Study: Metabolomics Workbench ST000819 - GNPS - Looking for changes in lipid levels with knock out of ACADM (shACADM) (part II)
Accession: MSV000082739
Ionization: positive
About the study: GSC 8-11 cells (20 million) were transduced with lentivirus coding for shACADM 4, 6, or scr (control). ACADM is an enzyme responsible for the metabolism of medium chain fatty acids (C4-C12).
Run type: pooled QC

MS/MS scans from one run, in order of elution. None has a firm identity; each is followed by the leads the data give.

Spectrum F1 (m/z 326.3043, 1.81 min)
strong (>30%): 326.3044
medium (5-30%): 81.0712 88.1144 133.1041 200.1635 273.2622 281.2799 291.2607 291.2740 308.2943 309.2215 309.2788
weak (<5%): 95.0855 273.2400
The ion is C20H40NO2+.

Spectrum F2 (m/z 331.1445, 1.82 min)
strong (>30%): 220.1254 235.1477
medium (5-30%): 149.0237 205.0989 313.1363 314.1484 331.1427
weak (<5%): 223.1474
Tentative formulas, best first: C19H24O3P+ (score 0.38, explains 64%). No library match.

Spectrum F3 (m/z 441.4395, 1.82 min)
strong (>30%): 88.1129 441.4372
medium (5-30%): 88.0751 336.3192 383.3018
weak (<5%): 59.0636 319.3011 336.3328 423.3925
Fragments with one fitting formula: 88.1129 C5H14N+, 88.0751 C4H10NO+. Tentative formulas, best first: C27H57N2O2+ (score 0.19, explains 36%). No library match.

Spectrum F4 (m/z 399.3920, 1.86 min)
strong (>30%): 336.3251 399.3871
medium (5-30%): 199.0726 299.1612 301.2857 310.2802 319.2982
Tentative formulas, best first: C24H51N2O2+ (score 0.13, explains 41%). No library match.

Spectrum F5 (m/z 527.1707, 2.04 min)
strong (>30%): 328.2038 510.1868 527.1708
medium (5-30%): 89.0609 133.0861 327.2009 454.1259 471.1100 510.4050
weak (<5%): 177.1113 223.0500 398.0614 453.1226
Tentative composition C23H38KO7P2+. Another ion of the same compound would help confirm this.

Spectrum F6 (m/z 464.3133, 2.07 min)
strong (>30%): 464.3122 [C23H47NO6P+ (precursor)]
medium (5-30%): 88.1140 171.1381 [C10H19O2+] 292.3003 [C20H38N+] 310.3084 446.3018 [C23H45NO5P+]
weak (<5%): 173.0201 [C3H10O6P+] 343.0227 390.2757 [C20H41NO4P+] 429.3174 429.3685 447.1219 447.2172 447.3238
Probably LPE O-18:2, C23H46NO6P, as [M+H]+.

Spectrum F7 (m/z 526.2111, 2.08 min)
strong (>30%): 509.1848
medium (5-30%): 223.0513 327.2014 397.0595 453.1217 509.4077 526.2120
Neutral losses: NH3 to 509.1848. No confident formula. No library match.

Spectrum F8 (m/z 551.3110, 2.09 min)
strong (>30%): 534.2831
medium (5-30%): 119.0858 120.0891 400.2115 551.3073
Fragments with one fitting formula: 119.0858 C9H11+. No confident formula. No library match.

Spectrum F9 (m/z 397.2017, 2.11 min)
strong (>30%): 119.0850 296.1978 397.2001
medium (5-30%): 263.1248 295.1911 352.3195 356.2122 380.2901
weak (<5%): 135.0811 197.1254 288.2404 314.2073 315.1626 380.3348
Tentative composition C24H29O5+.

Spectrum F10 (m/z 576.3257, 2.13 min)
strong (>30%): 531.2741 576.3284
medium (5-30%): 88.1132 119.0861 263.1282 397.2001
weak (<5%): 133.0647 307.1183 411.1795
Fragments with one fitting formula: 119.0861 C9H11+. Tentative formulas, best first: C28H51NO9P+ (score 0.16, explains 88%). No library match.

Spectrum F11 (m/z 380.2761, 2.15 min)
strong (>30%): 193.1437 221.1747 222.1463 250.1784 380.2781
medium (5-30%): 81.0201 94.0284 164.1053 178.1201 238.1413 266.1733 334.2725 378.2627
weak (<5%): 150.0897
Neutral losses: CH2O2 to 334.2725. Tentative formulas, best first: C20H39NNaO4+ (score 0.10, explains 97%). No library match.

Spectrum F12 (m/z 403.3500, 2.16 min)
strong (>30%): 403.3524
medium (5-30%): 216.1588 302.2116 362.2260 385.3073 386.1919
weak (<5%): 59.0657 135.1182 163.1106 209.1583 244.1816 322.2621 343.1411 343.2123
No confident formula. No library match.

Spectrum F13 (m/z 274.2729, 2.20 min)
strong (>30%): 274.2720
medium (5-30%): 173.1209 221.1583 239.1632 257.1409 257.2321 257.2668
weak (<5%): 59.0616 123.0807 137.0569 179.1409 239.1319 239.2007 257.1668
No confident formula. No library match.

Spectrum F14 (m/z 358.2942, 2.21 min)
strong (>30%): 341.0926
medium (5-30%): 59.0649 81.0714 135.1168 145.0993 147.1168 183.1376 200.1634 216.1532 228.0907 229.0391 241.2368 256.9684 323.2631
Fragments with one fitting formula: 147.1168 C11H15+, 135.1168 C10H15+. No confident formula. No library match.

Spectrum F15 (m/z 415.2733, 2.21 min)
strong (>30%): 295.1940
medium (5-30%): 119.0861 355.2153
Fragments with one fitting formula: 119.0861 C9H11+. Tentative formulas, best first: C20H39N4O3S+ (score 0.08, explains 100%). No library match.

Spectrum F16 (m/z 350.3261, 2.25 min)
strong (>30%): 151.0966 [C6H15O4+] 333.3002 [C19H41O4+] 350.3250 [C19H44NO4+ (precursor)]
medium (5-30%): 89.0609 133.0859
Tentatively 2-[2-(2-tridecoxyethoxy)ethoxy]ethanol, CCCCCCCCCCCCCOCCOCCOCCO or a related isomer (C19H40O4, [M+NH4]+).
Candidates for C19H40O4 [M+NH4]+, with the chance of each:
2-[2-(2-tridecoxyethoxy)ethoxy]ethanol, CCCCCCCCCCCCCOCCOCCOCCO (0.51)
other (0.49)

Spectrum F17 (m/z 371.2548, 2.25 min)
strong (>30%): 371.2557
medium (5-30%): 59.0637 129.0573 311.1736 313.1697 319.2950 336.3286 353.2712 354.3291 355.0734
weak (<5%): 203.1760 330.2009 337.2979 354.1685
The ion is C19H40KO4+. Another ion of the same compound would help confirm this.

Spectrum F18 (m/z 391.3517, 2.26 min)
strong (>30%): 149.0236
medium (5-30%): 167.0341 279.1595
The ion is C21H47N2O4+. Another ion of the same compound would help confirm this.

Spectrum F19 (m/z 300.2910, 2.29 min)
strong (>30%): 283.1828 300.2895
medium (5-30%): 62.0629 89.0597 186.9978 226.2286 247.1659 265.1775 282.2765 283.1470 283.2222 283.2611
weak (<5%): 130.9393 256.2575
The ion is C18H38NO2+. A better scan would help confirm this.

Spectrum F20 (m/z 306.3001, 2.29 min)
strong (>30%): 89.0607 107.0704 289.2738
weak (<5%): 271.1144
Neutral losses: NH3 to 289.2738. Fragments with one fitting formula: 107.0704 C4H11O3+, 89.0607 C4H9O2+. No confident formula. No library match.

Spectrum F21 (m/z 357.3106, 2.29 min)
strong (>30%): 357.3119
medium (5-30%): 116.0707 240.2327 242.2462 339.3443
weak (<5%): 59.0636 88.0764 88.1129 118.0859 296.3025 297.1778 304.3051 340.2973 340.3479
Tentative composition C20H41N2O3+. A better scan would help confirm this.

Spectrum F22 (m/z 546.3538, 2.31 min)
strong (>30%): 487.2770 [C23H45NaO7P+] 546.3517 [C26H54NNaO7P+ (precursor)]
weak (<5%): 104.1079 [C5H14NO+] 146.9822 [C2H5NaO4P+] 341.3053 [C21H41O3+]
Probably LPC 18:0, C26H54NO7P, as [M+Na]+.

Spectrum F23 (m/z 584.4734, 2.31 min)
strong (>30%): 371.2274 [C16H35O9+] 584.4707 [C30H66NO9+ (precursor)]
medium (5-30%): 89.0608 133.0858 [C6H13O3+] 177.1117 [C8H17O4+] 567.4457 [C30H63O9+]
weak (<5%): 221.1377 [C10H21O5+] 327.2004 [C14H31O8+]
Tentatively CCCCCCCCCCCCCCOCCOCCOCCOCCOCCOCCOCCOCCO or a related isomer (C30H62O9, [M+NH4]+). Class: Organooxygen compounds.
Candidates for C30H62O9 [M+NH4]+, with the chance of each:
CCCCCCCCCCCCCCOCCOCCOCCOCCOCCOCCOCCOCCO (0.39)
CCCCCCCCCCCCC(C)OCCOCCOCCOCCOCCOCCOCCOCCO (in silico) (0.05)
other (0.56)

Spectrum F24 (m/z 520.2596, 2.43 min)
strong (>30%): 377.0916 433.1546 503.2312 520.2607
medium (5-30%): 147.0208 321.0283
Tentative formulas, best first: C33H34N3O3+ (score 0.33, explains 86%). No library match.

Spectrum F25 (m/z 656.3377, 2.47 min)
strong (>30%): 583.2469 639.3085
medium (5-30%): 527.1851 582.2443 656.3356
Tentative composition C33H54NO8P2+. The selected precursor is its M+2 isotope peak.

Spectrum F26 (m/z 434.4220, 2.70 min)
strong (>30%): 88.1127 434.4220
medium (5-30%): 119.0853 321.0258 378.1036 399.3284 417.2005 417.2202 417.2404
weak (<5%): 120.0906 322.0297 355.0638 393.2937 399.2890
Fragments with one fitting formula: 119.0853 C9H11+, 88.1127 C5H14N+. No confident formula. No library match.

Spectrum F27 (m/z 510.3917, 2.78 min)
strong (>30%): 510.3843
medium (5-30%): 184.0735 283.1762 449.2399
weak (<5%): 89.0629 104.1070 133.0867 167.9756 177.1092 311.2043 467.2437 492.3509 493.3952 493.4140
Fragments with one fitting formula: 133.0867 C6H13O3+, 104.1070 C5H14NO+. No confident formula. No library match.

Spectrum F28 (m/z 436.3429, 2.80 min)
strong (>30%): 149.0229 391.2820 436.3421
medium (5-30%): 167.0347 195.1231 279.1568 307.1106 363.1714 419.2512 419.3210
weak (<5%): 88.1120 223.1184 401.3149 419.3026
Fragments with one fitting formula: 88.1120 C5H14N+. No confident formula. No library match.

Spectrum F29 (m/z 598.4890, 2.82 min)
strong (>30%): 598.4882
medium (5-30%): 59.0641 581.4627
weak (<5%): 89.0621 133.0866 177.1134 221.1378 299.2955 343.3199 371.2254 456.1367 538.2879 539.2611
Neutral losses: NH3 to 581.4627. Fragments with one fitting formula: 133.0866 C6H13O3+. Tentative formulas, best first: C35H65N3NaO3+ (score 0.11, explains 55%). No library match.
